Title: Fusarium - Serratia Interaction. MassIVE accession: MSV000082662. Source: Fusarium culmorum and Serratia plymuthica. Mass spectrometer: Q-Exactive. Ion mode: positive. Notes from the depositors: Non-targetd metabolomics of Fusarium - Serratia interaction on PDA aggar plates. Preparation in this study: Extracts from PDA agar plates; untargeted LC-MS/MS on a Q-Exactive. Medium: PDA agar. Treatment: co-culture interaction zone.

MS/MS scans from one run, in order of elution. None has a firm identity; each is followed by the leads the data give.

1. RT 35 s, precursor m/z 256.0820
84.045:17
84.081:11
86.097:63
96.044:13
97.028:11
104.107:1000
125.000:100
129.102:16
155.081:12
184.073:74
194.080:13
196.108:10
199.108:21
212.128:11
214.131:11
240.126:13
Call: Tentative composition C11H14NO6+. This scan alone may not settle the call.

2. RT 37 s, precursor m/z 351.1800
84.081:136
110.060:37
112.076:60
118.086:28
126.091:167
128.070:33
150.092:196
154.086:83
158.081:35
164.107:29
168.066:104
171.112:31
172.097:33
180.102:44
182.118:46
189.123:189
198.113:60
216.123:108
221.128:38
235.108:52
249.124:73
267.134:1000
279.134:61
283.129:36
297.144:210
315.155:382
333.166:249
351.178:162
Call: Low-mass fragments fit 150.092 C9H12NO+, 84.081 C5H10N+. Formula: undetermined. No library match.

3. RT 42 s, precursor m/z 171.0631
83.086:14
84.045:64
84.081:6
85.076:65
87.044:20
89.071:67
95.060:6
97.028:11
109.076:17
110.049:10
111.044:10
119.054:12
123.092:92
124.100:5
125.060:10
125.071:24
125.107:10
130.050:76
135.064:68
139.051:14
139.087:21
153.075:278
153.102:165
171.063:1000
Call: The ion is C6H12NaO4+. Another ion of the same compound would help confirm this.

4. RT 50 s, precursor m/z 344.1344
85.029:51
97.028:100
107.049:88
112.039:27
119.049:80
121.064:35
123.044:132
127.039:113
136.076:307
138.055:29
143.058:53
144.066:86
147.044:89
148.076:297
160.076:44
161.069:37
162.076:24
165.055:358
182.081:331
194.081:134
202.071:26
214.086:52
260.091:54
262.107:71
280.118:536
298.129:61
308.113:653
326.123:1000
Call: [M+H]+ of C15H21NO8; probably N-Fructosyl tyrosine, O=C(O)C(Cc1ccc(O)cc1)NCC1(O)OC(CO)C(O)C1O or a near isomer. Class: Carboxylic acids and derivatives. (p = 0.83).
Peak formulas, by exact mass: 326.123: C15H20NO7+ (H2O lost); 308.113: C15H18NO6+ (2 H2O lost); 298.129: C14H20NO6+ (CH2O2 lost); 280.118: C14H18NO5+ (CH2O2 + H2O lost); 262.107: C14H16NO4+ (CH6O4 lost); 260.091: C14H14NO4+ (CH8O4 lost); 214.086: C13H12NO2+; 194.081: C10H12NO3+; 182.081: C9H12NO3+; 165.055: C9H9O3+; 160.076: C10H10NO+; 148.076: C9H10NO+; 147.044: C9H7O2+; 144.066: C6H10NO3+; 136.076: C8H10NO+; 127.039: C6H7O3+; 123.044: C7H7O2+; 119.049: C8H7O+; 107.049: C7H7O+; 97.028: C5H5O2+; 85.029: C4H5O2+
Ranked candidates for C15H21NO8 [M+H]+: N-(1-deoxy-fructopyranos-1-yl)-tyrosine betaine, O=C(O)C(Cc1ccc(O)cc1)NCC1(O)OCC(O)C(O)C1O (18%); N-Fructosyl tyrosine, O=C(O)C(Cc1ccc(O)cc1)NCC1(O)OC(CO)C(O)C1O (17%); O=C(O)C(Cc1ccc(O)cc1)NCC(=O)C(O)C(O)C(O)CO (3%); none of these (62%)

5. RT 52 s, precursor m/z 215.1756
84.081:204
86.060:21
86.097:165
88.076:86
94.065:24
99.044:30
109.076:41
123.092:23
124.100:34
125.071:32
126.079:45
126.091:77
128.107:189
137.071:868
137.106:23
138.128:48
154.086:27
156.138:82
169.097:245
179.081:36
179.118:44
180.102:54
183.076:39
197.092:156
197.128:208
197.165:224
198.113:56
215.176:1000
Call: Ion C11H23N2O2+, likely [M+H]+ of C11H22N2O2; structure open.

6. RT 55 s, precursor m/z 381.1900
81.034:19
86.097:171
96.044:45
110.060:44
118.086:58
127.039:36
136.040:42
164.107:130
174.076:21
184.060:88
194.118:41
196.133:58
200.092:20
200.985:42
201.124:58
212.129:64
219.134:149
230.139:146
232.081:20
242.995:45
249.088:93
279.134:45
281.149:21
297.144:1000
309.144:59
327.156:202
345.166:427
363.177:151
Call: Low-mass fragments fit 118.086 C5H12NO2+, 86.097 C5H12N+. Commonly read as 86.097 (leucine or isoleucine immonium), though other structures fit. Formula: undetermined. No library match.

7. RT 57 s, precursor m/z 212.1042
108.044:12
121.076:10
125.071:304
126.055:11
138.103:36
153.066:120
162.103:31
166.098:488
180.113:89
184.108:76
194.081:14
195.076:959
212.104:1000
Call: Ion C9H14N3O3+, likely [M+H]+ of C9H13N3O3; structure open. Class: Carboxylic acids and derivatives. (p = 0.72).
Peak formulas, by exact mass: 212.104: precursor; 195.076: C9H11N2O3+ (NH3 lost); 184.108: C8H14N3O2+ (CO lost); 166.098: C8H12N3O+ (CH2O2 lost); 153.066: C7H9N2O2+ (C2H5NO lost); 125.071: C6H9N2O+ (C3H5NO2 lost)

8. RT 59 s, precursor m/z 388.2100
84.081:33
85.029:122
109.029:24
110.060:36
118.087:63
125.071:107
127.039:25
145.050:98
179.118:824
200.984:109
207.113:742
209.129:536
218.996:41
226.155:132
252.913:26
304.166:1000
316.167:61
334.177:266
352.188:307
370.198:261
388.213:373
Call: Ion C17H30N3O7+, likely [M+H]+ of C17H29N3O7; structure open. Class: Carboxylic acids and derivatives. (p = 0.83).
Peak formulas, by exact mass: 388.213: precursor; 370.198: C17H28N3O6+ (H2O lost); 352.188: C17H26N3O5+ (2 H2O lost); 334.177: C17H24N3O4+ (3 H2O lost); 316.167: C17H22N3O3+ (H8O4 lost); 304.166: C16H22N3O3+ (CH8O4 lost); 226.155: C11H20N3O2+; 209.129: C11H17N2O2+; 207.113: C11H15N2O2+; 179.118: C10H15N2O+; 145.050: C6H9O4+; 125.071: C6H9N2O+; 118.087: C5H12NO2+; 85.029: C4H5O2+
Ranked candidates for C17H29N3O7 [M+H]+: O=C(CNCCCCC1NC(=O)C2CCCN2C1=O)C(O)C(O)C(O)CO (in silico) (20%); none of these (80%)

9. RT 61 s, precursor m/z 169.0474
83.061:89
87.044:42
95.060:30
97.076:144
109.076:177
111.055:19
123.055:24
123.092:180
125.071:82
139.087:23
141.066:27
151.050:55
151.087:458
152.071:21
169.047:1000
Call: Tentative composition C6H10NaO4+. This scan alone may not settle the call.

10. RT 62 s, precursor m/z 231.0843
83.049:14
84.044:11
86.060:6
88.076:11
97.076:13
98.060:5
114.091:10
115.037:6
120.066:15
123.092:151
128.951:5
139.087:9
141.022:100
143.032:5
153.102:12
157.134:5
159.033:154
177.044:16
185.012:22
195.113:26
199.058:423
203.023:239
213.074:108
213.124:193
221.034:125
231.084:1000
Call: Tentative composition C8H16NaO6+.

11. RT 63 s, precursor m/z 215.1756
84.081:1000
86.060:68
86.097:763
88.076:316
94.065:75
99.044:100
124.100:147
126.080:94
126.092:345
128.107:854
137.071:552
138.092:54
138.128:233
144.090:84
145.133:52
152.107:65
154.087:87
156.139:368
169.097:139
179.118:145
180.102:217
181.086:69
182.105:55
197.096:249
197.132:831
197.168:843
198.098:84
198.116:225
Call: Low-mass fragments fit 156.139 C9H18NO+, 138.128 C9H16N+, 126.092 C7H12NO+, 99.044 C5H7O2+, 88.076 C4H10NO+, 86.097 C5H12N+, 86.060 C4H8NO+, 84.081 C5H10N+. Commonly read as 86.097 (leucine or isoleucine immonium), 84.081 (lysine or pipecolate immonium), though other structures fit. Formula: undetermined. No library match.

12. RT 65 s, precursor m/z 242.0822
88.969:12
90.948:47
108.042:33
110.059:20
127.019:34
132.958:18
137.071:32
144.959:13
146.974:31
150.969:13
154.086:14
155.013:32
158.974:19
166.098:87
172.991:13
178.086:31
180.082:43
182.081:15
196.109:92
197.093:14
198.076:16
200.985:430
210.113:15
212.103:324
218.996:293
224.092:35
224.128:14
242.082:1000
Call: The ion is C9H17NNaO3S+. Another ion of the same compound would help confirm this.

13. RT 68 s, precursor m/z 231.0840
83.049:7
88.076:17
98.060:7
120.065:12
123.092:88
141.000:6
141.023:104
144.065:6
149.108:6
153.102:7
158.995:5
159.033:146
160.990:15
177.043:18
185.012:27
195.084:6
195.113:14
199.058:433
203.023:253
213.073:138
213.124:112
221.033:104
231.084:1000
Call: Tentative composition C8H16NaO6+.

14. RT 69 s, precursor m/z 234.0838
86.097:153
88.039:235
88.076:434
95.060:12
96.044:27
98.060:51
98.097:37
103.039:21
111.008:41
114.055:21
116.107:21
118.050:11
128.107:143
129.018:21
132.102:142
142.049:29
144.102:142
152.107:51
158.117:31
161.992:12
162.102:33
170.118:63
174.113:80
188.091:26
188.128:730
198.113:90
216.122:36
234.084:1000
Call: The ion is C9H13N3NaO3+. Another ion of the same compound would help confirm this.

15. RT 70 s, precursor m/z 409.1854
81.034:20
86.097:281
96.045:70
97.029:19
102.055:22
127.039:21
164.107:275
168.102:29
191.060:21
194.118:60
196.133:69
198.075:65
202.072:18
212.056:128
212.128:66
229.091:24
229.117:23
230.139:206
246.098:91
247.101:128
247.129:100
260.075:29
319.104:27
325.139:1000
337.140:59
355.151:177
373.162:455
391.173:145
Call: Low-mass fragments fit 164.107 C10H14NO+, 96.045 C5H6NO+, 86.097 C5H12N+. Commonly read as 86.097 (leucine or isoleucine immonium), though other structures fit. Formula: undetermined. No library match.

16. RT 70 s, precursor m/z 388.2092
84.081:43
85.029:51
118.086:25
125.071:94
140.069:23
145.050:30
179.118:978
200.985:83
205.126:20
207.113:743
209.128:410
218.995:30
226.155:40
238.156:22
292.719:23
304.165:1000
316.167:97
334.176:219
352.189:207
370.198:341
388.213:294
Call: Ion C17H30N3O7+, likely [M+H]+ of C17H29N3O7; structure open. Class: Carboxylic acids and derivatives. (p = 0.84).
Peak formulas, by exact mass: 388.213: precursor; 370.198: C17H28N3O6+ (H2O lost); 352.189: C17H26N3O5+ (2 H2O lost); 334.176: C17H24N3O4+ (3 H2O lost); 316.167: C17H22N3O3+ (H8O4 lost); 304.165: C16H22N3O3+ (CH8O4 lost); 209.128: C11H17N2O2+; 207.113: C11H15N2O2+; 179.118: C10H15N2O+; 125.071: C6H9N2O+; 85.029: C4H5O2+; 84.081: C5H10N+
Ranked candidates for C17H29N3O7 [M+H]+: O=C(CNCCCCC1NC(=O)C2CCCN2C1=O)C(O)C(O)C(O)CO (in silico) (20%); none of these (80%)

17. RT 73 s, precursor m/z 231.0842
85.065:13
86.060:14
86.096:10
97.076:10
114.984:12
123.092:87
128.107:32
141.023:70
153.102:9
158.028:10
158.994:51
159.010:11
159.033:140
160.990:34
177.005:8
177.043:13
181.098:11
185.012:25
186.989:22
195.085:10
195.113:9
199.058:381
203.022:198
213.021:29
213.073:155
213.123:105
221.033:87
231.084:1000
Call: Tentative composition C8H16NaO6+.

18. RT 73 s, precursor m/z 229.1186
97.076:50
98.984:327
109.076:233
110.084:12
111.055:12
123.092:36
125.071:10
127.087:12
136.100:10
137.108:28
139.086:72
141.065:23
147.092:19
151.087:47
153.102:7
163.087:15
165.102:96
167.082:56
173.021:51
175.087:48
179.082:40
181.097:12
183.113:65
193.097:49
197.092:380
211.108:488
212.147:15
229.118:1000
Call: Ion C10H17N2O4+, likely [M+H]+ of C10H16N2O4; structure open. (p = 0.85).
Peak formulas, by exact mass: 229.118: precursor; 211.108: C10H15N2O3+ (H2O lost); 197.092: C9H13N2O3+ (CH4O lost); 193.097: C10H13N2O2+ (2 H2O lost); 183.113: C9H15N2O2+ (CH2O2 lost); 179.082: C9H11N2O2+ (CH6O2 lost); 175.087: C10H11N2O+ (3 H2O lost); 167.082: C8H11N2O2+ (C2H6O2 lost); 165.102: C9H13N2O+ (CH2O2 + H2O lost); 151.087: C8H11N2O+ (C2H6O3 lost); 141.065: C6H9N2O2+ (C4H8O2 lost); 139.086: C7H11N2O+ (C3H6O3 lost); 137.108: C8H13N2+ (C2H4O4 lost); 123.092: C7H11N2+; 109.076: C6H9N2+; 97.076: C5H9N2+

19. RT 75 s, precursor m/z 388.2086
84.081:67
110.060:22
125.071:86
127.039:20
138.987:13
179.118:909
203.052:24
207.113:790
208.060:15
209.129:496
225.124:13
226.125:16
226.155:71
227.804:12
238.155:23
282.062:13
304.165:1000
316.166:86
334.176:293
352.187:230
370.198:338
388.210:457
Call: Ion C17H30N3O7+, likely [M+H]+ of C17H29N3O7; structure open. Class: Carboxylic acids and derivatives. (p = 0.84).
Peak formulas, by exact mass: 388.210: precursor; 370.198: C17H28N3O6+ (H2O lost); 352.187: C17H26N3O5+ (2 H2O lost); 334.176: C17H24N3O4+ (3 H2O lost); 316.166: C17H22N3O3+ (H8O4 lost); 304.165: C16H22N3O3+ (CH8O4 lost); 226.155: C11H20N3O2+; 209.129: C11H17N2O2+; 207.113: C11H15N2O2+; 179.118: C10H15N2O+; 125.071: C6H9N2O+; 84.081: C5H10N+
Ranked candidates for C17H29N3O7 [M+H]+: O=C(CNCCCCC1NC(=O)C2CCCN2C1=O)C(O)C(O)C(O)CO (in silico) (20%); none of these (80%)
